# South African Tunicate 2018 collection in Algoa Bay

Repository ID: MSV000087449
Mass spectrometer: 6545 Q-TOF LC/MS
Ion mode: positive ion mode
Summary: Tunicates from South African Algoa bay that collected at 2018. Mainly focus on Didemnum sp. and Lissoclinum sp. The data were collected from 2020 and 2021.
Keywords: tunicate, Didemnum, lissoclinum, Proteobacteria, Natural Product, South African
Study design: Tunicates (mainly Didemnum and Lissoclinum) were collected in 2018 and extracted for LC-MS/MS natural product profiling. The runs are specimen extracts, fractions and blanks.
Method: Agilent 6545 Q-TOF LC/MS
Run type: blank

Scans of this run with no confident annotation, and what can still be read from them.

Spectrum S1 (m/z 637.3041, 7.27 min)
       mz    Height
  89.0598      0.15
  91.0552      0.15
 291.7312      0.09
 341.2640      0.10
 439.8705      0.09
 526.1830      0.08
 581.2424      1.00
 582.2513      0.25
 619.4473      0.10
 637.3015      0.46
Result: Best ion formula, uncertain: C23H46N6NaO13+. A better scan would help confirm this.

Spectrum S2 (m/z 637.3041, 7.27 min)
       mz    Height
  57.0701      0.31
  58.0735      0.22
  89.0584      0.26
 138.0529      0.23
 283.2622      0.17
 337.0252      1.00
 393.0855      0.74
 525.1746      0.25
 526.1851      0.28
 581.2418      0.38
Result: C33H51O8P2+; most likely C33H50O8P2 as [M+H]+. No structure assigned. Estimated probability 0.72.
Possible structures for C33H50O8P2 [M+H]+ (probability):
CC(C)(C)c1ccc(OP2(=O)OCC3(CO2)COP(=O)(Oc2ccc(C(C)(C)C)cc2C(C)(C)C)OC3)c(C(C)(C)C)c1: 0.48
other: 0.52
Assigned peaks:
57.0701: C4H9+
283.2622: C18H35O2+
393.0855: C15H23O8P2+
526.1851: C25H36O8P2+•
581.2418: C29H43O8P2+ loss of C4H8

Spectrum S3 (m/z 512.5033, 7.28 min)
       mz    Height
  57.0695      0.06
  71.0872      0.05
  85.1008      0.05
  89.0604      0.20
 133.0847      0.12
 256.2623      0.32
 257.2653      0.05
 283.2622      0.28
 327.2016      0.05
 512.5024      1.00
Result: Best ion formula, uncertain: C32H66NO3+. A better scan would help confirm this. Estimated probability 0.90.
Assigned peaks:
57.0695: C4H9+
85.1008: C6H13+
256.2623: C16H34NO+
283.2622: C18H35O2+
512.5024: precursor

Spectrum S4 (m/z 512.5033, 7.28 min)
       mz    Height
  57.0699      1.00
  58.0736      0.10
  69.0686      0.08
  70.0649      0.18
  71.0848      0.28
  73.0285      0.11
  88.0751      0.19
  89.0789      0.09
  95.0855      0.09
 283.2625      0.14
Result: The ion is C32H66NO3+. A better scan would help confirm this. Estimated probability 0.92.
Assigned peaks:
57.0699: C4H9+
70.0649: C4H8N+
71.0848: C5H11+
73.0285: C3H5O2+
88.0751: C4H10NO+
95.0855: C7H11+
283.2625: C18H35O2+

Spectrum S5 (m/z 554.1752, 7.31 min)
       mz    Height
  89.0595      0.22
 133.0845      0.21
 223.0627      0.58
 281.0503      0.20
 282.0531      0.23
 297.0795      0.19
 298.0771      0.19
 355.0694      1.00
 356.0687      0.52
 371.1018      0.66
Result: Small ions: 89.0595 C4H9O2+. Commonly read as 89.0595 (polyethylene glycol unit), though other structures fit.

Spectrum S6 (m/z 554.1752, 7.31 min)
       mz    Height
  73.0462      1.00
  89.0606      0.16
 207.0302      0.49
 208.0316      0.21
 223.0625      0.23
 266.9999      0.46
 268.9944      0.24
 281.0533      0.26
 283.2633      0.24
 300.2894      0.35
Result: Likely siloxane background ion. Estimated probability 0.95.

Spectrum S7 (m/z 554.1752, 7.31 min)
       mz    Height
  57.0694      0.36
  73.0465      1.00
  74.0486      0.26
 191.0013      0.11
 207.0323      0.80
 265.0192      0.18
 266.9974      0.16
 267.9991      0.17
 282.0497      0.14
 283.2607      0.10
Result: Likely siloxane background ion. Estimated probability 0.95.

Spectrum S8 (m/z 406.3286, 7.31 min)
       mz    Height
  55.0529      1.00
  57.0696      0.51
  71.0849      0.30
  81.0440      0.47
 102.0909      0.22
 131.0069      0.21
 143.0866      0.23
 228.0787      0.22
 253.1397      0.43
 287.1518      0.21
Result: Best ion formula, uncertain: C23H45NNaO3+. This ion alone may not settle the call.
